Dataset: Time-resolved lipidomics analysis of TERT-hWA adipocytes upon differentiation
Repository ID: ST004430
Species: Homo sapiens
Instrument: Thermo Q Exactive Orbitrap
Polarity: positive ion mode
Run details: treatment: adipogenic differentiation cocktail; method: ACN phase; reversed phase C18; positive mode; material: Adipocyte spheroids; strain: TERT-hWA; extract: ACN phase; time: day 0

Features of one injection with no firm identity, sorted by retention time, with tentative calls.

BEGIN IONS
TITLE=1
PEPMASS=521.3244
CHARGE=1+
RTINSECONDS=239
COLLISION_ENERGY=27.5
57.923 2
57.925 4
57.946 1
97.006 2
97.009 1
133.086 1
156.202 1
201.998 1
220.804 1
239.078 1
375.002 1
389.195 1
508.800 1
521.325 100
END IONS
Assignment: The ion is C31H46NaO5+. Another ion of the same compound would help confirm this.

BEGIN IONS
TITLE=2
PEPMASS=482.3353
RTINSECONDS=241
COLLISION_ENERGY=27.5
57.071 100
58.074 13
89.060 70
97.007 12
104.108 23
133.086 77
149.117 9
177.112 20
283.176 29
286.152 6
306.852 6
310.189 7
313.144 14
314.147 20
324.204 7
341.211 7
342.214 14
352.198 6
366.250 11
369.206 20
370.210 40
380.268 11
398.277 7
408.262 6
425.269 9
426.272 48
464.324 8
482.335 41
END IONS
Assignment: The ion is C31H45O4+. The selected precursor is its M+1 isotope peak. The spectrum may be mixed.

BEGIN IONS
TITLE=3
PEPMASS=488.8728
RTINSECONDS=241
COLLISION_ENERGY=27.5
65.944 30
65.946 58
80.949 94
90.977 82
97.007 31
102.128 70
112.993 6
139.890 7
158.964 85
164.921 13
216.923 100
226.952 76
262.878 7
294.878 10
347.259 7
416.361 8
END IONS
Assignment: Likely inorganic or metal-containing ion.

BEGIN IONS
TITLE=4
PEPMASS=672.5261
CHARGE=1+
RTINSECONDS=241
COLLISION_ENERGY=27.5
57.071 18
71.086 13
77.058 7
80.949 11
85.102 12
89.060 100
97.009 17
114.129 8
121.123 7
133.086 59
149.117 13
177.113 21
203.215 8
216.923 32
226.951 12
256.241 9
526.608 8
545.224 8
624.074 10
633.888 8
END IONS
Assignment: Tentatively CCCCCCCCCCCCCCOCCOCCOCCOCCOCCOCCOCCOCCOCCOCCO or a related isomer (C34H70O11, [M+NH4]+). Likely class: Organooxygen compounds.
Possible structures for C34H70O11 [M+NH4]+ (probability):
CCCCCCCCCCCCCCOCCOCCOCCOCCOCCOCCOCCOCCOCCOCCO (60%)
CCCCCCCCOCCOCCOCCOCCOCCOCCOCCOCCOCCOCCOCCCCCC (7%)
something else (33%)
Peak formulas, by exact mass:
57.071: C4H9+
71.086: C5H11+
85.102: C6H13+
89.060: C4H9O2+
133.086: C6H13O3+
149.117: C7H17O3+
177.113: C8H17O4+

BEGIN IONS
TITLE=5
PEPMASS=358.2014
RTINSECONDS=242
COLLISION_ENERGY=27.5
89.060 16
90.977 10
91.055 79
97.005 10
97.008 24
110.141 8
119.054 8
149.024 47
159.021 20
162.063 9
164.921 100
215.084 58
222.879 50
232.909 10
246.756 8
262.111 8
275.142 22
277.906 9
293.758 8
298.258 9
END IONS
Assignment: Tentative composition C21H28NO4+. A better scan would help confirm this. Much of the strong signal is not assigned to this ion.

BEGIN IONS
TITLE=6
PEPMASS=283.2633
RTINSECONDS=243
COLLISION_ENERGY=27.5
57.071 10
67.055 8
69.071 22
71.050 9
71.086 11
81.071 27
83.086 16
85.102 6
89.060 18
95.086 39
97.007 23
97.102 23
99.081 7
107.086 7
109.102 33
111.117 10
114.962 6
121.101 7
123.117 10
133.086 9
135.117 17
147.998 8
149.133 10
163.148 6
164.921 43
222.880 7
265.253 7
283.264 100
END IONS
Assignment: Ion C18H35O2+, likely [M+H]+ of C18H34O2; structure open.
Peak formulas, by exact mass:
57.071: C4H9+
67.055: C5H7+
69.071: C5H9+
71.050: C4H7O+
71.086: C5H11+
81.071: C6H9+
83.086: C6H11+
85.102: C6H13+
95.086: C7H11+
97.102: C7H13+
99.081: C6H11O+
107.086: C8H11+
109.102: C8H13+
111.117: C8H15+
121.101: C9H13+
123.117: C9H15+
135.117: C10H15+
149.133: C11H17+
265.253: C18H33O+
283.264: C18H35O2+ (precursor)

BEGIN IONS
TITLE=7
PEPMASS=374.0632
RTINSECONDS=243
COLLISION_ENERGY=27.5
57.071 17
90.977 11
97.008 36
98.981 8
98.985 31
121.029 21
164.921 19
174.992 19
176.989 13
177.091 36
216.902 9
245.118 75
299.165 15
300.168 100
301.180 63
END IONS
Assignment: Likely inorganic or metal-containing ion. A better scan would help confirm this.

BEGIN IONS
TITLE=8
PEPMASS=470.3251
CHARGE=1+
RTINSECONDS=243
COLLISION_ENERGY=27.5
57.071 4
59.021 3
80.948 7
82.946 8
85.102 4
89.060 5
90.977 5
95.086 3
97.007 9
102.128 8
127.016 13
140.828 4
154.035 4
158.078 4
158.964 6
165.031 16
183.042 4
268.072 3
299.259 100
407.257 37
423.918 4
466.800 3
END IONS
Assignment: Formula candidates: C22H49NO7P+ (score 0.66, explains 55%). The first would be C22H48NO7P as [M+H]+. If C22H49NO7P+: peaks explained: 407.257 C20H40O6P+, 299.259 C18H35O3+, 183.042 C5H12O5P+, 165.031 C5H10O4P+, 127.016 C2H8O4P+, 102.128 C6H16N+, 89.060 C4H9O2+, 85.102 C6H13+, 57.071 C4H9+.
